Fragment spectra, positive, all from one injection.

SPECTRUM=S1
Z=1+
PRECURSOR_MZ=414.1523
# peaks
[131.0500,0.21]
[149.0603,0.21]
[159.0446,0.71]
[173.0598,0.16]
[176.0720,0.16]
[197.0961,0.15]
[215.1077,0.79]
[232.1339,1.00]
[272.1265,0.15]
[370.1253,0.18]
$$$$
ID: C20H25NNaO7+; most likely C20H25NO7 as [M+Na]+. No structure assigned. This ion alone may not settle the call. Confidence 0.71. Eluted at 309 s.
Peak formulas, by exact mass: 131.0500 = C9H7O+; 149.0603 = C9H9O2+; 159.0446 = C10H7O2+; 173.0598 = C11H9O2+; 197.0961 = C14H13O+; 215.1077 = C14H15O2+; 232.1339 = C14H18NO2+; 272.1265 = C14H19NNaO3+; 370.1253 = C18H21NNaO6+ (C2H4O lost)

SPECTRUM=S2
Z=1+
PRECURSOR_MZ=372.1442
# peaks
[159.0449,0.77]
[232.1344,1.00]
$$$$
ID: Ion formula C20H22NO6+; adduct and structure open. This scan alone may not settle the call. Confidence 0.92. Eluted at 314 s.
Peak formulas, by exact mass: 159.0449 = C10H7O2+; 232.1344 = C14H18NO2+

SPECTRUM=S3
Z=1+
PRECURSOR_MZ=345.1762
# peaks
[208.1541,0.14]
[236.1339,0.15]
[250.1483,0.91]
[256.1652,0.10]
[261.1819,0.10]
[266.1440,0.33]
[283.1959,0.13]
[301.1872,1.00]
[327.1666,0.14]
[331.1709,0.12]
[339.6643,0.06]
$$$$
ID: Losses from the precursor: H2O to 327.1666, CO2 to 301.1872. No confident formula. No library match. Eluted at 339 s.

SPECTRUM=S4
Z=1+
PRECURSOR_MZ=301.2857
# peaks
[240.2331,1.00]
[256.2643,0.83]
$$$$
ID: Best ion formula, uncertain: C17H37N2O2+. This scan alone may not settle the call. Confidence 0.89. Eluted at 351 s.
Peak formulas, by exact mass: 240.2331 = C15H30NO+ (C2H7NO lost); 256.2643 = C16H34NO+ (CH3NO lost)

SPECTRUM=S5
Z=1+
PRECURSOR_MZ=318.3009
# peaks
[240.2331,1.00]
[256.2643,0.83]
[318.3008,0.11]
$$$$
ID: Ion formula C18H40NO3+; adduct and structure open. Confidence 0.99. Eluted at 352 s.
Peak formulas, by exact mass: 240.2331 = C15H30NO+ (C3H10O2 lost); 256.2643 = C16H34NO+ (C2H6O2 lost); 318.3008 = C18H40NO3+ precursor

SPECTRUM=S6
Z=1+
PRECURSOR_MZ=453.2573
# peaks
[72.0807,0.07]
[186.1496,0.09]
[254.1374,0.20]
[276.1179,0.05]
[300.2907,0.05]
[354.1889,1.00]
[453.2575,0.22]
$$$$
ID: Best ion formula, uncertain: C21H38N2NaO7+. Confidence 0.65. Eluted at 355 s.
Peak formulas, by exact mass: 72.0807 = C4H10N+; 186.1496 = C10H20NO2+; 300.2907 = C18H38NO2+; 354.1889 = C16H29NNaO6+ (C5H9NO lost); 453.2575 = C21H38N2NaO7+ precursor

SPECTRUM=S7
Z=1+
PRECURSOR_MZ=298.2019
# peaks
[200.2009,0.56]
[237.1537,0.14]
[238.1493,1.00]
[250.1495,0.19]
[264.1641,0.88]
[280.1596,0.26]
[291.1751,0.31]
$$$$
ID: Best ion formula, uncertain: C16H28NO4+. This scan alone may not settle the call. Some main peaks are unassigned, so the spectrum may be mixed. Eluted at 367 s.

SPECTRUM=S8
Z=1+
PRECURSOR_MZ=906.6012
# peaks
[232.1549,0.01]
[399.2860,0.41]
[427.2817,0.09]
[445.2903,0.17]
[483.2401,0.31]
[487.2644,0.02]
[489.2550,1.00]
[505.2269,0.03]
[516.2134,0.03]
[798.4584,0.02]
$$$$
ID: C44H84N5O14+; most likely C22H40N2O7 as [2M+NH4]+. No structure assigned. This ion alone may not settle the call. Confidence 0.75. Eluted at 394 s.
Peak formulas, by exact mass: 399.2860 = C21H39N2O5+; 427.2817 = C22H39N2O6+

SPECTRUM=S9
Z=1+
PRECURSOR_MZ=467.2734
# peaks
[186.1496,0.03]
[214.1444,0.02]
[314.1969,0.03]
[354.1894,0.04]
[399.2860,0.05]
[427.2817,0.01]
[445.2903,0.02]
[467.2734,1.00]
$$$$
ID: C22H40N2NaO7+; most likely C22H40N2O7 as [M+Na]+. No structure assigned. Likely class: Peptidomimetics. This scan alone may not settle the call. Confidence 0.91. Eluted at 394 s.
Peak formulas, by exact mass: 186.1496 = C10H20NO2+; 214.1444 = C11H20NO3+; 314.1969 = C16H28NO5+; 399.2860 = C21H39N2O5+ (CHNaO2 lost); 427.2817 = C22H39N2O6+ (HNaO lost); 467.2734 = C22H40N2NaO7+ precursor

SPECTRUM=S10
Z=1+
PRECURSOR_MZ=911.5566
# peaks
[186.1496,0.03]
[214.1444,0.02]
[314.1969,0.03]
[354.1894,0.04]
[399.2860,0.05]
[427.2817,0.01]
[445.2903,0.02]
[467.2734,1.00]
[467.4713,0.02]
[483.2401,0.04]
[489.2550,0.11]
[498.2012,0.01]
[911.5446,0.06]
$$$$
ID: Best ion formula, uncertain: C44H80N4NaO14+. This ion alone may not settle the call. Confidence 0.71. Eluted at 394 s.

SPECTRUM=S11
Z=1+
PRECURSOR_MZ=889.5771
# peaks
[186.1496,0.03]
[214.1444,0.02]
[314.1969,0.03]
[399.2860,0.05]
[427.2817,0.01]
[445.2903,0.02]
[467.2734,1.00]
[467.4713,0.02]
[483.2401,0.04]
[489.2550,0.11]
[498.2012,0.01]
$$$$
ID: Best ion formula, uncertain: C44H81N4O14+. This ion alone may not settle the call. Confidence 0.69. Eluted at 394 s.
Peak formulas, by exact mass: 399.2860 = C21H39N2O5+

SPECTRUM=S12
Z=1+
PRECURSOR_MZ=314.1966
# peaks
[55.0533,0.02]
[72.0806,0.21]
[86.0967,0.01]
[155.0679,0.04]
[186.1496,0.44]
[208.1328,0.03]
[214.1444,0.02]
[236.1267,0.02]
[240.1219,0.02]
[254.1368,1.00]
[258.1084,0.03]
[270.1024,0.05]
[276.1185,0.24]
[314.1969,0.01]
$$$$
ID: Best ion formula, uncertain: C16H28NO5+. This scan alone may not settle the call. Eluted at 394 s.

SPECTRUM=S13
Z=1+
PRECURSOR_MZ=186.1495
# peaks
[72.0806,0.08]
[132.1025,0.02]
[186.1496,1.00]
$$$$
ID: Ion formula C10H20NO2+; adduct and structure open. Possibly formed in the source. Confidence 0.92. Eluted at 394 s.
Peak formulas, by exact mass: 72.0806 = C4H10N+; 132.1025 = C6H14NO2+ (C4H6 lost); 186.1496 = C10H20NO2+ precursor

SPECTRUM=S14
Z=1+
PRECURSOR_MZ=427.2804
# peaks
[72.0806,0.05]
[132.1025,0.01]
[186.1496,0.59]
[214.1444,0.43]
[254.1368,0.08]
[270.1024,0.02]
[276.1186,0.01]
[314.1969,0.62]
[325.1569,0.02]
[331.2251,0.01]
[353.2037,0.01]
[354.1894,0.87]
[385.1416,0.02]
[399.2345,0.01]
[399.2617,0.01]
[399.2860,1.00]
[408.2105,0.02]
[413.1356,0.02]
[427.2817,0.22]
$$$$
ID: Best ion formula, uncertain: C22H39N2O6+. Likely class: Peptidomimetics. Confidence 0.77. Eluted at 394 s.
Peak formulas, by exact mass: 72.0806 = C4H10N+; 186.1496 = C10H20NO2+; 214.1444 = C11H20NO3+; 314.1969 = C16H28NO5+; 354.1894 = C18H28NO6+ (C4H11N lost); 399.2860 = C21H39N2O5+ (CO lost); 427.2817 = C22H39N2O6+ precursor

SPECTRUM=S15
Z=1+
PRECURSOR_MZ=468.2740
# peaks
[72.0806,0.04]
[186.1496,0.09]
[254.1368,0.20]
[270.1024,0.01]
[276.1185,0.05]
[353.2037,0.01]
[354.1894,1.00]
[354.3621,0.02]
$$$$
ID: Best ion formula, uncertain: C22H40N2NaO7+. What was isolated is the M+1 isotope of that ion. Confidence 0.67. Eluted at 394 s.

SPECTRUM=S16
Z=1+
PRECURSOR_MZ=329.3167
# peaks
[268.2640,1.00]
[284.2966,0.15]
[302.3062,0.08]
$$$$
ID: Ion formula C19H41N2O2+; adduct and structure open. Confidence 0.98. Eluted at 399 s.
Chance of each structure for C19H40N2O2 [M+H]+: N,N-dimethyl-3-(tetradecanoylamino)propan-1-amine oxide, CCCCCCCCCCCCCC(=O)NCCC[N+](C)(C)[O-] 0.20; none of these 0.80
Peak formulas, by exact mass: 268.2640 = C17H34NO+ (C2H7NO lost); 302.3062 = C18H40NO2+ (HCN lost)

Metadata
Sample origin: Bacillus
Mass spectrometer: Waters Vion IMS QTof
Study design: Fermentation broths of 20 Bacillus strains were tested for antibacterial activity against a highly lethal Vibrio strain. Strains fall into two phylogenetic groups (B1 and B2), with B2 showing stronger inhibition. Metabolomics with PCA and OPLS-DA was used to find biomarkers of the active group.
Extract: ethyl acetate
Strain: Bacillus phylogenetic group B2
Material: fermentation broth supernatant
Sample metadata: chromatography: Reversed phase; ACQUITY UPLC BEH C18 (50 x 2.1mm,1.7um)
Title: Metabolomics and Molecular Networking-Guided Screening of Bacillus-Derived Bioactive Compounds Against a Highly Lethal Vibrio Species
Accession: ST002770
